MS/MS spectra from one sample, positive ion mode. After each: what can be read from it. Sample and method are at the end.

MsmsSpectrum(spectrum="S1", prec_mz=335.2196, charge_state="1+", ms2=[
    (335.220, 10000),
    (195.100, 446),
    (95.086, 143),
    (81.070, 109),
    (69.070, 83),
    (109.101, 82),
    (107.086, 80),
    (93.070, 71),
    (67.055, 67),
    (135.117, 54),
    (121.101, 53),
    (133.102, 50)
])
Likely formula C18H32O4 ([M+Na]+, ion C18H32NaO4+). Estimated probability 0.85. Retention time: 293 s.
Ranked candidates for C18H32O4 [M+Na]+: 6% 9-hydroxy-9-[(1E,3Z)-nona-1,3-dienoxy]nonanoic acid, CCCCCC=CC=COC(O)CCCCCCCC(=O)O | 5% CCCCCC1OC1CC1OC1CCCCCCCC(=O)O | 89% something else
Assigned peaks: 335.220: C18H32NaO4+ (precursor) | 195.100: C9H16NaO3+ | 135.117: C10H15+ | 133.102: C10H13+ | 121.101: C9H13+ | 109.101: C8H13+ | 107.086: C8H11+ | 95.086: C7H11+ | 93.070: C7H9+ | 81.070: C6H9+ | 69.070: C5H9+ | 67.055: C5H7+

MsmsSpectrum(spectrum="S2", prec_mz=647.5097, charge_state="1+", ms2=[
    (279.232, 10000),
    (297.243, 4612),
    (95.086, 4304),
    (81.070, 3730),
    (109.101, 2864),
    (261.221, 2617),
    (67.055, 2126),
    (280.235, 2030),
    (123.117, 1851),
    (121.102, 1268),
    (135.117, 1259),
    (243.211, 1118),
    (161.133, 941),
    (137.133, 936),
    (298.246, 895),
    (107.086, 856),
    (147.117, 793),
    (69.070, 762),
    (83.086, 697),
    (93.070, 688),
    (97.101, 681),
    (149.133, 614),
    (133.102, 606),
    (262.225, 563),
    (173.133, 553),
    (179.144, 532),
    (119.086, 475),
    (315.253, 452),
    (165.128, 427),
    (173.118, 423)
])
Ranked ion formulas (unconfirmed): C36H71O9+ 0.86. Top candidate: [M+H]+ of C36H70O9. Assuming C36H71O9+: peaks explained: 315.253 C18H35O4+, 297.243 C18H33O3+, 279.232 C18H31O2+, 261.221 C18H29O+, 243.211 C18H27+, 179.144 C12H19O+, 173.133 C13H17+, 173.118 C9H17O3+, 165.128 C11H17O+, 161.133 C12H17+, 149.133 C11H17+, 147.117 C11H15+, 137.133 C10H17+, 135.117 C10H15+, 133.102 C10H13+, 123.117 C9H15+, 121.102 C9H13+, 119.086 C9H11+, 109.101 C8H13+, 107.086 C8H11+, 97.101 C7H13+, 95.086 C7H11+, 93.070 C7H9+, 83.086 C6H11+, 81.070 C6H9+, 69.070 C5H9+, 67.055 C5H7+. Retention time: 293 s.

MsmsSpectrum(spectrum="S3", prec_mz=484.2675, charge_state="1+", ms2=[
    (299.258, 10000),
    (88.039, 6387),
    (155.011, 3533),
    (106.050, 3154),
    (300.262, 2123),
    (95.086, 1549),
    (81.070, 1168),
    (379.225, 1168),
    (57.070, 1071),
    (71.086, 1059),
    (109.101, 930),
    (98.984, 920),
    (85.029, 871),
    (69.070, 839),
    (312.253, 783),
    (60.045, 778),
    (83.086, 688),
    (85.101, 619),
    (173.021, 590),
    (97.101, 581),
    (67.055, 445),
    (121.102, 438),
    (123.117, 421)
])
Tentatively the lipid LPS 15:0 (C21H42NO9P, [M+H]+). Estimated probability 0.59. Retention time: 294 s.
Assigned peaks: 379.225: C18H36O6P+ | 312.253: C18H34NO3+ | 299.258: C18H35O3+ | 173.021: C3H10O6P+ | 155.011: C3H8O5P+ | 123.117: C9H15+ | 121.102: C9H13+ | 109.101: C8H13+ | 106.050: C3H8NO3+ | 98.984: H4O4P+ | 97.101: C7H13+ | 95.086: C7H11+ | 88.039: C3H6NO2+ | 85.101: C6H13+ | 85.029: C4H5O2+ | 83.086: C6H11+ | 81.070: C6H9+ | 71.086: C5H11+ | 69.070: C5H9+ | 67.055: C5H7+ | 60.045: C2H6NO+ | 57.070: C4H9+

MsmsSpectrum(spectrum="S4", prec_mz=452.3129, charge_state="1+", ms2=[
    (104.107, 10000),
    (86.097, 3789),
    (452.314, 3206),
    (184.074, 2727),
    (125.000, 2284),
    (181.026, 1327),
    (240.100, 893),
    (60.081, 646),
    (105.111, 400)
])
Likely formula C22H46NO6P ([M+H]+, ion C22H47NO6P+). Likely class: Glycerophospholipids. Estimated probability 0.98. Retention time: 296 s.
Assigned peaks: 452.314: C22H47NO6P+ (precursor) | 240.100: C8H19NO5P+ | 184.074: C5H15NO4P+ | 181.026: C5H10O5P+ | 125.000: C2H6O4P+ | 104.107: C5H14NO+ | 86.097: C5H12N+ | 60.081: C3H10N+

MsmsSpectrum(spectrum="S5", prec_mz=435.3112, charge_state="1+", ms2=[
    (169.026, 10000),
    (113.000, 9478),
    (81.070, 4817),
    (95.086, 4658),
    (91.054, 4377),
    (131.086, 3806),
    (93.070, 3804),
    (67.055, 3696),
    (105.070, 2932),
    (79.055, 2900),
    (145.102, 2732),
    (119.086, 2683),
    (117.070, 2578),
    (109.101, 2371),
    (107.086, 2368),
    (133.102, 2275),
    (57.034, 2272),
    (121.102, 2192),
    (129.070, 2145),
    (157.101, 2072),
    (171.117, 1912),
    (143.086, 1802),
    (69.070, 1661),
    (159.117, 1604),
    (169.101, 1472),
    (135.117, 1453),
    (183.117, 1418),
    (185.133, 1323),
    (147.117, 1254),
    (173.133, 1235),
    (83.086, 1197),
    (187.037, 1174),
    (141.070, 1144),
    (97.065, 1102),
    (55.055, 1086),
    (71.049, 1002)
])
Likely formula C26H42O5 ([M+H]+, ion C26H43O5+). A better scan would help confirm this. Estimated probability 0.72. Retention time: 297 s.
Assigned peaks: 185.133: C14H17+ | 183.117: C14H15+ | 173.133: C13H17+ | 171.117: C13H15+ | 169.101: C13H13+ | 159.117: C12H15+ | 157.101: C12H13+ | 147.117: C11H15+ | 145.102: C11H13+ | 143.086: C11H11+ | 141.070: C11H9+ | 135.117: C10H15+ | 133.102: C10H13+ | 131.086: C10H11+ | 129.070: C10H9+ | 121.102: C9H13+ | 119.086: C9H11+ | 117.070: C9H9+ | 109.101: C8H13+ | 107.086: C8H11+ | 105.070: C8H9+ | 97.065: C6H9O+ | 95.086: C7H11+ | 93.070: C7H9+ | 91.054: C7H7+ | 83.086: C6H11+ | 81.070: C6H9+ | 79.055: C6H7+ | 71.049: C4H7O+ | 69.070: C5H9+ | 67.055: C5H7+ | 57.034: C3H5O+ | 55.055: C4H7+

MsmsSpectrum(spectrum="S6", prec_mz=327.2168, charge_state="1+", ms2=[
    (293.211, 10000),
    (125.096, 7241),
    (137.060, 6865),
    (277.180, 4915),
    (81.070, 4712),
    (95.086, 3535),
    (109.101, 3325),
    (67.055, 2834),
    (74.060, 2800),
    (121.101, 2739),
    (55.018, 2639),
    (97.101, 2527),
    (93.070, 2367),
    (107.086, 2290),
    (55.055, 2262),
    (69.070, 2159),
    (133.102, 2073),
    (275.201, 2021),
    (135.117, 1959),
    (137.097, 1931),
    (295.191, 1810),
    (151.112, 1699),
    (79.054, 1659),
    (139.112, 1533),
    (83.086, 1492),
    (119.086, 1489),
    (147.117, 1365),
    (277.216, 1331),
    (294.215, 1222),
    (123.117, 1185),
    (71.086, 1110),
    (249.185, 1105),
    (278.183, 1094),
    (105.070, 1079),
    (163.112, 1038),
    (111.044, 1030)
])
Ion formula probably C18H31O5+. Estimated probability 0.80. Retention time: 299 s.
Assigned peaks: 295.191: C17H27O4+ loss of CH4O | 277.180: C17H25O3+ loss of CH6O2 | 249.185: C16H25O2+ loss of C2H6O3 | 163.112: C11H15O+ | 151.112: C10H15O+ | 147.117: C11H15+ | 139.112: C9H15O+ | 137.097: C9H13O+ | 137.060: C8H9O2+ | 135.117: C10H15+ | 133.102: C10H13+ | 125.096: C8H13O+ | 123.117: C9H15+ | 121.101: C9H13+ | 119.086: C9H11+ | 111.044: C6H7O2+ | 109.101: C8H13+ | 107.086: C8H11+ | 105.070: C8H9+ | 97.101: C7H13+ | 95.086: C7H11+ | 93.070: C7H9+ | 83.086: C6H11+ | 81.070: C6H9+ | 79.054: C6H7+ | 71.086: C5H11+ | 69.070: C5H9+ | 67.055: C5H7+ | 55.055: C4H7+ | 55.018: C3H3O+

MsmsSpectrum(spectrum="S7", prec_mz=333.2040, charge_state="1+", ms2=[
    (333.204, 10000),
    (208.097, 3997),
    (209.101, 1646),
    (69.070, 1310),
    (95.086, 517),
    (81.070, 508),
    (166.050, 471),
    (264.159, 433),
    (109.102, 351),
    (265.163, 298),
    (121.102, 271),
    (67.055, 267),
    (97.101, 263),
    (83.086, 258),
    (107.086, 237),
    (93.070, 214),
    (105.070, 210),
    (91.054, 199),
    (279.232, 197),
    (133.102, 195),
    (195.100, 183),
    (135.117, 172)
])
Ion formula probably C18H30NaO4+. Retention time: 300 s.

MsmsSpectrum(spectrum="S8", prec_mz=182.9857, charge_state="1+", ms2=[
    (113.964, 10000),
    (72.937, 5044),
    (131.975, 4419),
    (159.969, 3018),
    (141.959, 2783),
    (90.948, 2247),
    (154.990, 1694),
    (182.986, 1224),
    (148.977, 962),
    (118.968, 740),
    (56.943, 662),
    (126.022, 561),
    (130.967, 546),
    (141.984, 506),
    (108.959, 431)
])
Likely inorganic or metal-containing ion. Estimated probability 0.80. Retention time: 301 s.

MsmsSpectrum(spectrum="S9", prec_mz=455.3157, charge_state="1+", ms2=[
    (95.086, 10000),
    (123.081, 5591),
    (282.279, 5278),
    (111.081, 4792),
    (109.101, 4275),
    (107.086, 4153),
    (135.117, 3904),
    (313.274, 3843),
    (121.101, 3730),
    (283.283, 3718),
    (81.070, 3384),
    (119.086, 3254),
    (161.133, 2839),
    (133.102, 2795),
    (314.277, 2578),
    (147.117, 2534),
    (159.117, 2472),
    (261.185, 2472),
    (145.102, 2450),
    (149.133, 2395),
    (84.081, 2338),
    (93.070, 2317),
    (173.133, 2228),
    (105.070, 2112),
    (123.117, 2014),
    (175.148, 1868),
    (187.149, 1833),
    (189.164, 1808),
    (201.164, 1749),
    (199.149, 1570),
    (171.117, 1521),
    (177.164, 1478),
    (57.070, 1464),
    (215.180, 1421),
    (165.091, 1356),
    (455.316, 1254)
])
Fragments with one fitting formula: 173.133 C13H17+, 171.117 C13H15+, 161.133 C12H17+, 159.117 C12H15+, 149.133 C11H17+, 147.117 C11H15+, 145.102 C11H13+, 135.117 C10H15+, 133.102 C10H13+, 123.117 C9H15+, 123.081 C8H11O+, 121.101 C9H13+, 119.086 C9H11+, 111.081 C7H11O+, 109.101 C8H13+, 107.086 C8H11+, 105.070 C8H9+, 95.086 C7H11+, 93.070 C7H9+, 84.081 C5H10N+, 81.070 C6H9+, 57.070 C4H9+. Retention time: 301 s.

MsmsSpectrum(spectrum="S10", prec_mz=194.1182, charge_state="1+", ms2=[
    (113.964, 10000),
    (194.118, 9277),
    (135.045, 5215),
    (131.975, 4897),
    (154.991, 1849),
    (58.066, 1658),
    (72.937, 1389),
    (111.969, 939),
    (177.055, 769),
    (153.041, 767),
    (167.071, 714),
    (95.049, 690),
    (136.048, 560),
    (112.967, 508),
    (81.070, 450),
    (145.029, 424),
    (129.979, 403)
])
Ion formula probably C11H16NO2+. Some main peaks are unassigned, so the spectrum may be mixed. Retention time: 303 s.

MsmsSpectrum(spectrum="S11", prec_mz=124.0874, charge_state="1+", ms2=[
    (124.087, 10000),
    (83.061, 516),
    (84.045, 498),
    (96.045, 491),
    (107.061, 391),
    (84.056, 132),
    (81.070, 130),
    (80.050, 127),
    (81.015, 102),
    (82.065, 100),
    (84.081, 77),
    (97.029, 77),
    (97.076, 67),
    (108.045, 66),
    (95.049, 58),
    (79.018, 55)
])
Ion formula C6H10N3+; adduct and structure open. Retention time: 304 s.

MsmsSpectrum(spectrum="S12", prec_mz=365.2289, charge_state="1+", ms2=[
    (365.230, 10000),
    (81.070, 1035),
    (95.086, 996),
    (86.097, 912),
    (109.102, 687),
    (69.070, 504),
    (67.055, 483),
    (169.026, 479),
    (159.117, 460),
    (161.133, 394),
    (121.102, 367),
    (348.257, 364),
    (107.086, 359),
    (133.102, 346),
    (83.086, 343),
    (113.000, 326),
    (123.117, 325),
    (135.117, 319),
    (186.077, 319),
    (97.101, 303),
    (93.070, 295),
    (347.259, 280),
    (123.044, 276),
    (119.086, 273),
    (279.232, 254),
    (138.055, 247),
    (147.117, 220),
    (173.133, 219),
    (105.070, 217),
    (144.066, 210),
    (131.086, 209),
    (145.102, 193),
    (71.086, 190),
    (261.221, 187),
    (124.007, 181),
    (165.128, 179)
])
Fragments with one fitting formula: 173.133 C13H17+, 165.128 C11H17O+, 161.133 C12H17+, 159.117 C12H15+, 147.117 C11H15+, 145.102 C11H13+, 144.066 C6H10NO3+, 138.055 C7H8NO2+, 135.117 C10H15+, 133.102 C10H13+, 131.086 C10H11+, 123.117 C9H15+, 123.044 C7H7O2+, 121.102 C9H13+, 119.086 C9H11+, 109.102 C8H13+, 107.086 C8H11+, 105.070 C8H9+, 97.101 C7H13+, 95.086 C7H11+, 93.070 C7H9+, 86.097 C5H12N+, 83.086 C6H11+, 81.070 C6H9+, 71.086 C5H11+, 69.070 C5H9+, 67.055 C5H7+. Ranked ion formulas (unconfirmed): C16H33N2O7+ 0.48. Retention time: 305 s.

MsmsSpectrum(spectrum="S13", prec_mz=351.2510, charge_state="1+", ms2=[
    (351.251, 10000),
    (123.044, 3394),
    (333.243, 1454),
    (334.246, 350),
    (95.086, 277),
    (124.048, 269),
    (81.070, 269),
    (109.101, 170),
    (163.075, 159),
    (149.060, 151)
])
Likely formula C19H36O4 ([M+Na]+, ion C19H36NaO4+). Another ion of the same compound would help confirm this. Estimated probability 0.88. Retention time: 309 s.
Assigned peaks: 351.251: C19H36NaO4+ (precursor) | 123.044: C7H7O2+ | 109.101: C8H13+ | 95.086: C7H11+ | 81.070: C6H9+

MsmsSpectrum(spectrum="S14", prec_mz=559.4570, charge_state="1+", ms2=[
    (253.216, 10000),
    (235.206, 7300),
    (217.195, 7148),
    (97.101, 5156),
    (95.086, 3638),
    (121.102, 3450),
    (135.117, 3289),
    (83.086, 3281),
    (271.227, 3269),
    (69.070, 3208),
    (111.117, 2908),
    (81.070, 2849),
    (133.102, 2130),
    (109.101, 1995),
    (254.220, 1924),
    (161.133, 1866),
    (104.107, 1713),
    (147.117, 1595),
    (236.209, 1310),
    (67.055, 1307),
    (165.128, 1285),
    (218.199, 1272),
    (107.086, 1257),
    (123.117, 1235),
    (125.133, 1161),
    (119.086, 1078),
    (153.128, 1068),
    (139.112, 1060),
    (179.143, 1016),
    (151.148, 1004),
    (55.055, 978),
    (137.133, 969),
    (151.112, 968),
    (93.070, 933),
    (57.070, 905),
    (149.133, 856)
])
Ion formula probably C32H63O7+. Estimated probability 0.53. Retention time: 313 s.
Ranked candidates for C32H62O7 [M+H]+: 7% O=C(O)CCCCCCCCC(O)CCCCCCOC(=O)CCCCCCCCC(O)CCCCCCO | 6% O=C(O)CCCCCCCCC(CCCCCCO)OC(=O)CCCCCCCCC(O)CCCCCCO | 87% something else
Assigned peaks: 271.227: C16H31O3+ | 253.216: C16H29O2+ | 235.206: C16H27O+ | 217.195: C16H25+ | 179.143: C12H19O+ | 165.128: C11H17O+ | 161.133: C12H17+ | 153.128: C10H17O+ | 151.148: C11H19+ | 151.112: C10H15O+ | 149.133: C11H17+ | 147.117: C11H15+ | 139.112: C9H15O+ | 137.133: C10H17+ | 135.117: C10H15+ | 133.102: C10H13+ | 125.133: C9H17+ | 123.117: C9H15+ | 121.102: C9H13+ | 119.086: C9H11+ | 111.117: C8H15+ | 109.101: C8H13+ | 107.086: C8H11+ | 97.101: C7H13+ | 95.086: C7H11+ | 93.070: C7H9+ | 83.086: C6H11+ | 81.070: C6H9+ | 69.070: C5H9+ | 67.055: C5H7+ | 57.070: C4H9+ | 55.055: C4H7+

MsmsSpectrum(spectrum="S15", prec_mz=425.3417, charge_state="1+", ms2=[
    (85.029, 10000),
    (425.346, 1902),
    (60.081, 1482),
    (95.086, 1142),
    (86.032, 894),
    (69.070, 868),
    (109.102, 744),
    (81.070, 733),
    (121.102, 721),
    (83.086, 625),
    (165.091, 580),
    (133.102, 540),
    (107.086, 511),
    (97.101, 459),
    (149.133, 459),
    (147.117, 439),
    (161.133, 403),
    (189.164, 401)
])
Ion formula C29H45O2+; adduct and structure open. A better scan would help confirm this. Estimated probability 0.95. Retention time: 313 s.
Ranked candidates for C29H44O2 [M+H]+: 10% CC1(C)CCC2=C(C1)C1CCC3C4(C)CCC(=O)C(C)(C)C4CCC3(C)C1(C)CC2=O (in silico) | 8% alpha-Tocotrienol, CC(C)=CCCC(C)=CCCC(C)=CCCC1(C)CCc2c(C)c(O)c(C)c(C)c2O1 | 82% something else
Assigned peaks: 425.346: C29H45O2+ (precursor) | 189.164: C14H21+ | 165.091: C10H13O2+ | 161.133: C12H17+ | 149.133: C11H17+ | 147.117: C11H15+ | 133.102: C10H13+ | 121.102: C9H13+ | 109.102: C8H13+ | 107.086: C8H11+ | 97.101: C7H13+ | 95.086: C7H11+ | 85.029: C4H5O2+ | 83.086: C6H11+ | 81.070: C6H9+ | 69.070: C5H9+

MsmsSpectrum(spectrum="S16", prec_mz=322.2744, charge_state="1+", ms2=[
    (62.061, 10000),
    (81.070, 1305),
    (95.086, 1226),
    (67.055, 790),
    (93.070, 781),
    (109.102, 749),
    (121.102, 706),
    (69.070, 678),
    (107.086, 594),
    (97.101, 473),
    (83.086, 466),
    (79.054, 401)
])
Tentatively the lipid NAE 18:3 (C20H35NO2, [M+H]+). Estimated probability 0.97. Retention time: 316 s.
Assigned peaks: 121.102: C9H13+ | 109.102: C8H13+ | 107.086: C8H11+ | 97.101: C7H13+ | 95.086: C7H11+ | 93.070: C7H9+ | 83.086: C6H11+ | 81.070: C6H9+ | 79.054: C6H7+ | 69.070: C5H9+ | 67.055: C5H7+ | 62.061: C2H8NO+

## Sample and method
Sample origin: Mus musculus
Acquired on: Q Exactive
Material: feces
Title: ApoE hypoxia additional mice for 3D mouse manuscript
